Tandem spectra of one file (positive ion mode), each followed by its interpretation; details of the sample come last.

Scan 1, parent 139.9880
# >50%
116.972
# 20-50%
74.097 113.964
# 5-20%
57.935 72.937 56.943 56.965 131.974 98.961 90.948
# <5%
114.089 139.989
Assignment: Reads as inorganic or metal-containing ion. Retention time: 131 s.

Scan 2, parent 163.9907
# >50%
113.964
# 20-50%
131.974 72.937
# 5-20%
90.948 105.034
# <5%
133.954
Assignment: Reads as inorganic or metal-containing ion. Retention time: 132 s.

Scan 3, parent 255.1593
# >50%
195.138 [C12H19O2+]
# 5-20%
109.101 [C8H13+] 255.159 [precursor] 151.148 [C11H19+] 57.070 [C4H9+] 167.143 [C11H19O+] 139.075 [C8H11O2+] 137.096 [C9H13O+] 149.133 [C11H17+] 95.086 [C7H11+] 100.076
# <5%
83.086 [C6H11+] 125.096 [C8H13O+] 196.142
Assignment: Ion C14H23O4+, likely [M+H]+ of C14H22O4; structure open. Retention time: 140 s.

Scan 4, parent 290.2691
# >50%
290.269 [precursor]
# 20-50%
242.248 [C15H32NO+]
# 5-20%
88.076 [C4H10NO+] 122.081 [C4H12NO3+] 74.060 [C3H8NO+] 58.066 [C3H8N+]
# <5%
56.050 [C3H6N+] 243.251 57.070 [C4H9+] 76.957
Assignment: Tentatively N,N-bis(2-hydroxyethyl)dodecan-1-amine oxide, CCCCCCCCCCCC[N+]([O-])(CCO)CCO or a related isomer (C16H35NO3, [M+H]+). Class: Organonitrogen compounds. Retention time: 140 s.
Structure candidates for C16H35NO3 [M+H]+, most likely first: N,N-bis(2-hydroxyethyl)dodecan-1-amine oxide, CCCCCCCCCCCC[N+]([O-])(CCO)CCO, p=0.31; not listed, p=0.69

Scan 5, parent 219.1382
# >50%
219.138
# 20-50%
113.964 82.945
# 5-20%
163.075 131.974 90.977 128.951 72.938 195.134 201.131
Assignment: Best ion formula, uncertain: C14H19O2+. A better scan would help confirm this. Retention time: 143 s.

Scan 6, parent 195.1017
# >50%
113.964 95.049 [C6H7O+] 167.070 [C9H11O3+] 131.974
# 20-50%
135.044 [C8H7O2+] 72.937 149.060 [C9H9O2+] 58.066
# 5-20%
123.080 [C8H11O+] 121.029 [C7H5O2+] 136.048 90.948
# <5%
168.073 112.967 139.039
Assignment: Best ion formula, uncertain: C11H15O3+. Retention time: 148 s.

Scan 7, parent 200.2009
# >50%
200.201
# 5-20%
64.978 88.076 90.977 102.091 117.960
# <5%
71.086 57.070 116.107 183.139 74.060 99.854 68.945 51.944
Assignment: Composition C12H26NO+; not identified further. A better scan would help confirm this. Retention time: 152 s.

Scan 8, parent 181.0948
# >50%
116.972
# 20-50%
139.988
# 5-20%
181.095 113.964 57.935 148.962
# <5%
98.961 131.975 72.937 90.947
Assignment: Best ion formula, uncertain: C7H14N2NaO2+. Much of the strong signal is not assigned to this ion. Retention time: 153 s.

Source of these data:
Mass spectrometer: Q Exactive
Run type: blank
Method: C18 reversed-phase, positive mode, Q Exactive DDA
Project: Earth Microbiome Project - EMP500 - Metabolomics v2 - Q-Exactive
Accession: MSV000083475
